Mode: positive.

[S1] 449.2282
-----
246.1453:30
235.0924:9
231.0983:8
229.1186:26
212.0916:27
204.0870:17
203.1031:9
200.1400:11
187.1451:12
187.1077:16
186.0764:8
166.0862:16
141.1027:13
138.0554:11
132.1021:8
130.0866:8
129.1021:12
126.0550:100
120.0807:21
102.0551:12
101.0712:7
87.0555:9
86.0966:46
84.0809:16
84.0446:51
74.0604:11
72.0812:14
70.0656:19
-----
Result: Fragments with one fitting formula: 141.1027 C7H13N2O+, 138.0554 C7H8NO2+, 132.1021 C6H14NO2+, 130.0866 C6H12NO2+, 120.0807 C8H10N+, 102.0551 C4H8NO2+, 101.0712 C4H9N2O+, 87.0555 C3H7N2O+, 86.0966 C5H12N+, 84.0809 C5H10N+, 84.0446 C4H6NO+, 74.0604 C3H8NO+, 72.0812 C4H10N+, 70.0656 C4H8N+. Candidate ion formulas, none certain: C23H33N2O7+ (100% of fragment height). tR 0.5 min.

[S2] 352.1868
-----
352.1857:4 "C17H26N3O5+ precursor"
263.1396:12 "C14H19N2O3+"
253.1189:11 "C12H17N2O4+"
235.1445:38 "C13H19N2O2+"
219.1133:14 "C12H15N2O2+"
205.0819:7 "C7H13N2O5+"
191.1179:25 "C11H15N2O+"
147.1131:4 "C6H15N2O2+"
147.0762:8 "C5H11N2O3+"
137.0794:2
136.0758:100 "C8H10NO+"
134.0453:8 "C4H8NO4+"
130.0865:5 "C6H12NO2+"
130.0500:7 "C5H8NO3+"
129.1024:9 "C6H13N2O+"
122.0271:2
121.0844:4
120.0809:88 "C8H10N+"
110.0714:4
102.0553:3
88.0394:4 "C3H6NO2+"
86.0966:10 "C5H12N+"
84.0809:13 "C5H10N+"
84.0445:7 "C4H6NO+"
74.0605:4 "C3H8NO+"
72.0811:51 "C4H10N+"
70.0655:16 "C4H8N+"
60.0450:4
-----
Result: [M+H]+ of C17H25N3O5; a weak lead is Tyr-Val-Ala, CC(NC(=O)C(NC(=O)C(N)Cc1ccc(O)cc1)C(C)C)C(=O)O or something close to it. tR 0.6 min.
Ranked candidates for C17H25N3O5 [M+H]+: Tyr-Val-Ala, CC(NC(=O)C(NC(=O)C(N)Cc1ccc(O)cc1)C(C)C)C(=O)O: 0.13; Tyr-Ala-Val, CC(NC(=O)C(N)Cc1ccc(O)cc1)C(=O)NC(C(=O)O)C(C)C: 0.12; Val-Tyr-Ala, CC(NC(=O)C(Cc1ccc(O)cc1)NC(=O)C(N)C(C)C)C(=O)O: 0.03; something else: 0.72

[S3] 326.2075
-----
326.2082:12 "C16H28N3O4+ precursor"
274.9065:4
213.1237:99 "C10H17N2O3+"
213.1034:4 "C13H13N2O+"
213.0495:4
211.1444:35 "C11H19N2O2+"
190.0614:31
183.1494:37 "C10H19N2O+"
164.0382:4
163.0254:4
162.0222:23
147.1129:12 "C6H15N2O2+"
147.0558:6 "C8H7N2O+"
146.0278:16
136.0758:33 "C8H10NO+"
130.0863:13 "C6H12NO2+"
129.1021:9 "C6H13N2O+"
122.0713:3
120.0810:8 "C8H10N+"
119.0495:4 "C8H7O+"
116.0708:20 "C5H10NO2+"
110.0715:11 "C5H8N3+"
98.0600:8 "C5H8NO+"
86.0966:49 "C5H12N+"
84.0810:28 "C5H10N+"
84.0445:8 "C4H6NO+"
72.0812:7 "C4H10N+"
70.0655:100 "C4H8N+"
-----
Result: [M+H]+ of C16H27N3O4; a weak lead is Ile-Pro-Pro, CCC(C)C(N)C(=O)N1CCCC1C(=O)N1CCCC1C(=O)O or something close to it. Class: Polypeptides. tR 0.6 min.
Ranked candidates for C16H27N3O4 [M+H]+: Ile-Pro-Pro, CCC(C)C(N)C(=O)N1CCCC1C(=O)N1CCCC1C(=O)O: 0.53; Leu-Pro-Pro, CC(C)CC(N)C(=O)N1CCCC1C(=O)N1CCCC1C(=O)O: 0.13; something else: 0.34

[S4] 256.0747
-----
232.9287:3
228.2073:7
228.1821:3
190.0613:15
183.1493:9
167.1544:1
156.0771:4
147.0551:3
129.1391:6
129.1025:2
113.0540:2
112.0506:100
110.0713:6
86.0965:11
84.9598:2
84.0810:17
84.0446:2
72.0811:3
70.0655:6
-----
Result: Candidate ion formulas, none certain: C10H14N3O3S+ (69% of fragment height). Top candidate: [M+H]+ of C10H13N3O3S. If C10H14N3O3S+: assigned ions: 190.0613 C9H8N3O2+, 112.0506 C4H6N3O+, 110.0713 C5H8N3+, 84.0810 C5H10N+, 70.0655 C4H8N+. tR 0.7 min.

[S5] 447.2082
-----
261.1440:5 "C11H21N2O5+"
259.0915:17 "C10H15N2O6+"
245.1139:5 "C10H17N2O5+"
245.0763:4 "C9H13N2O6+"
244.0928:5 "C9H14N3O5+"
235.0924:5 "C8H15N2O6+"
229.1189:6 "C10H17N2O4+"
216.0988:5 "C8H14N3O4+"
215.1399:5 "C10H19N2O3+"
201.1237:12 "C9H17N2O3+"
187.1083:11 "C8H15N2O3+"
187.0721:5 "C7H11N2O4+"
185.1652:12 "C10H21N2O+"
171.1132:12 "C8H15N2O2+"
159.0918:4
152.0570:9
148.0601:11 "C5H10NO4+"
143.1177:32 "C7H15N2O+"
136.0624:5
130.0504:10 "C5H8NO3+"
129.0660:4 "C5H9N2O2+"
116.0712:4 "C5H10NO2+"
102.0551:16 "C4H8NO2+"
86.0966:100 "C5H12N+"
84.0811:4 "C5H10N+"
84.0445:20 "C4H6NO+"
72.0810:30 "C4H10N+"
70.0654:22 "C4H8N+"
-----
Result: Best ion formula, uncertain: C18H31N4O9+. tR 0.7 min.

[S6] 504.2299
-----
387.2993:8
375.1104:8
345.9370:6
233.2743:6
205.2172:6
205.0814:10 "C7H13N2O5+"
187.0713:23 "C7H11N2O4+"
174.0549:14 "C10H8NO2+"
147.0773:6 "C5H11N2O3+"
143.1187:8 "C7H15N2O+"
123.1022:5
123.0870:6
118.0862:64 "C5H12NO2+"
114.9098:6
102.0552:12 "C4H8NO2+"
86.0966:100 "C5H12N+"
84.0811:13 "C5H10N+"
84.0443:6 "C4H6NO+"
72.0811:14 "C4H10N+"
70.0655:11 "C4H8N+"
-----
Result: C20H34N5O10+; most likely C20H33N5O10 as [M+H]+. No structure assigned. This scan alone may not settle the call. tR 0.7 min.

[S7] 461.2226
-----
381.2343:4
356.0609:3
280.8210:3
261.1439:5 "C11H21N2O5+"
243.1345:5 "C11H19N2O4+"
231.1717:4
217.0837:4
203.1391:6 "C9H19N2O3+"
201.1235:5 "C9H17N2O3+"
201.0873:7 "C8H13N2O4+"
173.0931:5 "C7H13N2O3+"
148.0610:6 "C5H10NO4+"
138.0550:5 "C7H8NO2+"
136.0759:5 "C8H10NO+"
133.0608:3
129.1028:4
129.0662:7 "C5H9N2O2+"
126.0550:4 "C6H8NO2+"
102.0551:8 "C4H8NO2+"
101.0711:4 "C4H9N2O+"
90.0553:5 "C3H8NO2+"
87.1000:3
86.0966:100 "C5H12N+"
84.0809:6 "C5H10N+"
84.0447:14 "C4H6NO+"
72.0812:23 "C4H10N+"
70.0654:4 "C4H8N+"
65.0727:3
-----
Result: C19H33N4O9+; most likely C19H32N4O9 as [M+H]+. No structure assigned. tR 0.7 min.

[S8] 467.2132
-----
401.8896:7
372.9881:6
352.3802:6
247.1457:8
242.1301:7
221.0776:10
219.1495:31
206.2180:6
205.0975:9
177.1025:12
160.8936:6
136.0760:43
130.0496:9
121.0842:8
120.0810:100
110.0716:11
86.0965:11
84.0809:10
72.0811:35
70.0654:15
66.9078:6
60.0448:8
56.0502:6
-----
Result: Fragments with one fitting formula: 136.0760 C8H10NO+, 130.0496 C5H8NO3+, 120.0810 C8H10N+, 86.0965 C5H12N+, 84.0809 C5H10N+, 72.0811 C4H10N+, 70.0654 C4H8N+, 60.0448 C2H6NO+, 56.0502 C3H6N+. Candidate ion formulas, none certain: C21H31N4O8+ (87% of fragment height). tR 0.9 min.
